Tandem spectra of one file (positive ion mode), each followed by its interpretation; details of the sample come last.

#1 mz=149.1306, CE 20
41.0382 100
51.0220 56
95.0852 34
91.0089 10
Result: Tentative composition C11H17+. This scan alone may not settle the call. Confidence 0.77. Observed at 500 s.

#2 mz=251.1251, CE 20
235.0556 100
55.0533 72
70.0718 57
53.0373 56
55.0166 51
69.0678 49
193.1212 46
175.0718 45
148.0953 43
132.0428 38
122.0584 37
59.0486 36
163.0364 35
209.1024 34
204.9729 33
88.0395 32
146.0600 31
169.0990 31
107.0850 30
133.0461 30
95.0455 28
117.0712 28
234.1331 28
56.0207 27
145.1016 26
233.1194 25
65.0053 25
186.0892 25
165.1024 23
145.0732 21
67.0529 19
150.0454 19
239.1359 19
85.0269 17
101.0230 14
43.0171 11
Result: Tentative composition C14H19O4+. This scan alone may not settle the call. Observed at 500 s.

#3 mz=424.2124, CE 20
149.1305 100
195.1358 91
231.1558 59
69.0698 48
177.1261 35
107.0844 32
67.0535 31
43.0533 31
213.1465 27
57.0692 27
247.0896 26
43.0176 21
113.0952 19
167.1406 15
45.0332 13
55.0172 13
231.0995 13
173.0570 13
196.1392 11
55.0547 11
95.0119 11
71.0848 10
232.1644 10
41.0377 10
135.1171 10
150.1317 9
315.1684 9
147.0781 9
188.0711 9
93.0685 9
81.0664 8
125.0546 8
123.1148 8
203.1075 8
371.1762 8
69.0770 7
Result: Likely formula C18H30O10 ([M+NH4]+, ion C18H34NO10+). Confidence 0.86. Observed at 500 s.

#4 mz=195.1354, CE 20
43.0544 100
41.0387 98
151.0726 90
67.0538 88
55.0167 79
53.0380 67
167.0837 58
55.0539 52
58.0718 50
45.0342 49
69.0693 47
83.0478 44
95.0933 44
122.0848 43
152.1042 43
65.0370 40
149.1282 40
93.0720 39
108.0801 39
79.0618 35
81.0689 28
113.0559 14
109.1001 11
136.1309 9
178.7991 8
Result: Tentative composition C12H19O2+. Confidence 0.69. Observed at 500 s.

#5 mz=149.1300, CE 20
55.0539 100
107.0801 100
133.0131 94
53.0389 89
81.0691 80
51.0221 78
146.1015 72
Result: Mass differences fit C5H8 to 81.0691. The ion is C11H17+. This scan alone may not settle the call. Confidence 0.93. Observed at 500 s.

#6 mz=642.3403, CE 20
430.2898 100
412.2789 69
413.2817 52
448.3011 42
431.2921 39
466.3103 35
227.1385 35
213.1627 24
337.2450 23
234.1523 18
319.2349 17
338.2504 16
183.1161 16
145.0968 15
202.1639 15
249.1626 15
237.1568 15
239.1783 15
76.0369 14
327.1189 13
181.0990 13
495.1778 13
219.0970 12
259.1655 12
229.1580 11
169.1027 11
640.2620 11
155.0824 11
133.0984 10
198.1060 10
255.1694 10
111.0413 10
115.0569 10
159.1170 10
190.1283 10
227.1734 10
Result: Mass differences fit C6H8O6 to 466.3103. Tentative composition C32H52NO12+. This scan alone may not settle the call. Confidence 0.66. Observed at 501 s.
Candidates for C32H51NO12 [M+H]+, with the chance of each: CC(CCC(=O)NCC(=O)O)C1CCC2C3C(O)CC4CC(OC5OC(C(=O)O)C(O)C(O)C5O)CCC4(C)C3CC(O)C12C 24%; CC(CCC(=O)NCC(=O)O)C1CCC2C3CCC4CC(OC5OC(C(=O)O)C(O)C(O)C5O)CC(O)C4(C)C3CC(O)C12C 4%; none of these 72%

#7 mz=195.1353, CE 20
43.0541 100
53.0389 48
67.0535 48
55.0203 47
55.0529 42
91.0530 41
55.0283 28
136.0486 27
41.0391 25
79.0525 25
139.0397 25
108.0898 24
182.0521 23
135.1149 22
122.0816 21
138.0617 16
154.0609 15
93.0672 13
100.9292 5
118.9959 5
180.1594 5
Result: Mass differences fit C2H4O2 to 135.1149. The ion is C12H19O2+. This scan alone may not settle the call. Confidence 0.97. Observed at 501 s.

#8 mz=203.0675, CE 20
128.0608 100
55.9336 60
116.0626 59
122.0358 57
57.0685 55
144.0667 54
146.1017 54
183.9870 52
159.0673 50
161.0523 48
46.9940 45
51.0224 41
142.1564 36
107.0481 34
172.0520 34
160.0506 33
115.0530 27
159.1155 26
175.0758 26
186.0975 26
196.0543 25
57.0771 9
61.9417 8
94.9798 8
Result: The ion is C12H11O3+. This scan alone may not settle the call. Much of the strong signal is not assigned to this ion. Observed at 501 s.

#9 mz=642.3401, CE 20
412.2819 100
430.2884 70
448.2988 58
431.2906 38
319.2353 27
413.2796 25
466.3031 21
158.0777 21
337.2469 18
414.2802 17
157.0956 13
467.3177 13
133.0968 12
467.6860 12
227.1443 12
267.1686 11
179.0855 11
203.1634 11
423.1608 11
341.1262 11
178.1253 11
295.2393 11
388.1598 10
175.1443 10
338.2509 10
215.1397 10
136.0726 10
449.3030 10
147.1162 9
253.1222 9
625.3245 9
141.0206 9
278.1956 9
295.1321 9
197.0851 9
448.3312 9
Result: Tentative composition C32H52NO12+. This scan alone may not settle the call. Confidence 0.69. Observed at 501 s.
Candidates for C32H51NO12 [M+H]+, with the chance of each: CC(CCC(=O)NCC(=O)O)C1CCC2C3C(O)CC4CC(OC5OC(C(=O)O)C(O)C(O)C5O)CCC4(C)C3CC(O)C12C 24%; CC(CCC(=O)NCC(=O)O)C1CCC2C3CCC4CC(OC5OC(C(=O)O)C(O)C(O)C5O)CC(O)C4(C)C3CC(O)C12C 4%; none of these 72%

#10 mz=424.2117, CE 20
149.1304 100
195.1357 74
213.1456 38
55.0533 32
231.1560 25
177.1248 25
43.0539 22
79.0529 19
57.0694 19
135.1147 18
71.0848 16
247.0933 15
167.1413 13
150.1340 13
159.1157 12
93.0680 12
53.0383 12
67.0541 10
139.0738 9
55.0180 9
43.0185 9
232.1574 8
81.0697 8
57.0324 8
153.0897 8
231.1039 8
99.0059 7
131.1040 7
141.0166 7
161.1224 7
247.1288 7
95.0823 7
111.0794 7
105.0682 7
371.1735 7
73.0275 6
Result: Likely formula C18H30O10 ([M+NH4]+, ion C18H34NO10+). This scan alone may not settle the call. Confidence 0.86. Observed at 501 s.

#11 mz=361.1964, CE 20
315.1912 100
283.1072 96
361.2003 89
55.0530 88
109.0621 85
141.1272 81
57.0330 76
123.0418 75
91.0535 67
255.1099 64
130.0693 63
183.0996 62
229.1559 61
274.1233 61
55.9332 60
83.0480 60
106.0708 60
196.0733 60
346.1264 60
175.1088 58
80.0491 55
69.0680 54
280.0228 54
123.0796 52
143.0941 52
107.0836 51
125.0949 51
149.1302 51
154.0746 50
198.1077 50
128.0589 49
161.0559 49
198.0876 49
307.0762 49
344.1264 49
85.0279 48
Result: Mass differences fit CH2O2 to 315.1912, C5H8O4 to 229.1559. Tentative composition C21H29O5+. This scan alone may not settle the call. Confidence 0.76. Observed at 501 s.

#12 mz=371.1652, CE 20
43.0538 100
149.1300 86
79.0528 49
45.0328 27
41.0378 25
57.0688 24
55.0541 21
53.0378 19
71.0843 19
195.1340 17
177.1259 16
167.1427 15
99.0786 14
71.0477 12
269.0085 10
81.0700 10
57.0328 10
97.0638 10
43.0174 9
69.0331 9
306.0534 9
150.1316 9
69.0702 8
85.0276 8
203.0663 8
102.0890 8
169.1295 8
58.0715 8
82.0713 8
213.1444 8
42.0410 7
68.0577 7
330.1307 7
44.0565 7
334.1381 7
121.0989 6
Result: Mass differences fit C6H8O6 to 195.1340. Tentative composition C18H27O8+. This scan alone may not settle the call. Confidence 0.78. Observed at 501 s.

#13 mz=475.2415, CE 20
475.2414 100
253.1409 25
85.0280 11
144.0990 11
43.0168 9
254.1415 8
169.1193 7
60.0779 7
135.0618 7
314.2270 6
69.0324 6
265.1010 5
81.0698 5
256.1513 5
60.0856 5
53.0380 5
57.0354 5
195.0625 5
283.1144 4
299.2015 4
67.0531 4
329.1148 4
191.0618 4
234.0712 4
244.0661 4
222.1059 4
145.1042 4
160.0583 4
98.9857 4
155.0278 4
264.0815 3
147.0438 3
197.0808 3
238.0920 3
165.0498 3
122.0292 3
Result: Likely formula C22H38N2O7S ([M+H]+, ion C22H39N2O7S+). This scan alone may not settle the call. Confidence 0.73. Observed at 502 s.
Candidates for C22H38N2O7S [M+H]+, with the chance of each: CCCCCC=CC(CC(=O)OC(CC(=O)[O-])C[N+](C)(C)C)SCC(NC(C)=O)C(=O)O (in silico) 12%; none of these 88%

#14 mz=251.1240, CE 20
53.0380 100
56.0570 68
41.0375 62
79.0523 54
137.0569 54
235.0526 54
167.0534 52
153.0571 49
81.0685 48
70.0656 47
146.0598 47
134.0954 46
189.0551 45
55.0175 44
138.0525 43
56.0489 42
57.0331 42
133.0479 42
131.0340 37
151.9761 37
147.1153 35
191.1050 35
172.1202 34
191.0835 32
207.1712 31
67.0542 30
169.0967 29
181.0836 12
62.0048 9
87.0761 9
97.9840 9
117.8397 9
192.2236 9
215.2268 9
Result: Mass differences fit C2H4O2 to 191.1050. Low-mass fragments fit 70.0656 C4H8N+, 57.0331 C3H5O+, 56.0489 C3H6N+, 55.0175 C3H3O+, 41.0375 C3H5+. Often a marker: 70.0656 (proline immonium); isomers are possible. No confident formula. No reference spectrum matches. Observed at 502 s.

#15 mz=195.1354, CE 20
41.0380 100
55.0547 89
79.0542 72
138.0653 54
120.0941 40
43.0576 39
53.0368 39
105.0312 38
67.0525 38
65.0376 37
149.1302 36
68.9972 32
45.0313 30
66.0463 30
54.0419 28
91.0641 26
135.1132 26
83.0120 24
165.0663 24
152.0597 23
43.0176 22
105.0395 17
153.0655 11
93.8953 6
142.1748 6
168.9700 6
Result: Mass differences fit CH2O2 to 149.1302, C2H4O2 to 135.1132. Tentative composition C12H19O2+. Confidence 0.69. Observed at 502 s.

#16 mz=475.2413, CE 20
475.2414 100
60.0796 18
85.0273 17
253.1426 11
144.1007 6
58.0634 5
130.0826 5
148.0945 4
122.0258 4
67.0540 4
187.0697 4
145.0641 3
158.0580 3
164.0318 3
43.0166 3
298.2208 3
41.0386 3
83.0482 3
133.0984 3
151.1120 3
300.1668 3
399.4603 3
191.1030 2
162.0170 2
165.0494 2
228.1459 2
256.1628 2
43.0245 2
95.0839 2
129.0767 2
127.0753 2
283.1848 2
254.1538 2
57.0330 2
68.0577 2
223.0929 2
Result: Likely formula C22H38N2O7S ([M+H]+, ion C22H39N2O7S+). This scan alone may not settle the call. Confidence 0.74. Observed at 502 s.
Candidates for C22H38N2O7S [M+H]+, with the chance of each: CCCCCC=CC(CC(=O)OC(CC(=O)[O-])C[N+](C)(C)C)SCC(NC(C)=O)C(=O)O (in silico) 12%; none of these 88%

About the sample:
Source: Homo sapiens
Instrument: Bruker TIMS tof MS
Preparation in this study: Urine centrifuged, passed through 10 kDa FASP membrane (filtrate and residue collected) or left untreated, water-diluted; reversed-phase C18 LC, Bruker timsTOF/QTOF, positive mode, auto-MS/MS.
Sample metadata: extract: FASP filtrate; material: urine; sample source: Urine; chromatography: Reversed phase; Bruker Intensity Solo 1.8 C18-2 (2.1 × 100 mm 1.8 μm 90 Å); factor: Metabolite peak Area
Data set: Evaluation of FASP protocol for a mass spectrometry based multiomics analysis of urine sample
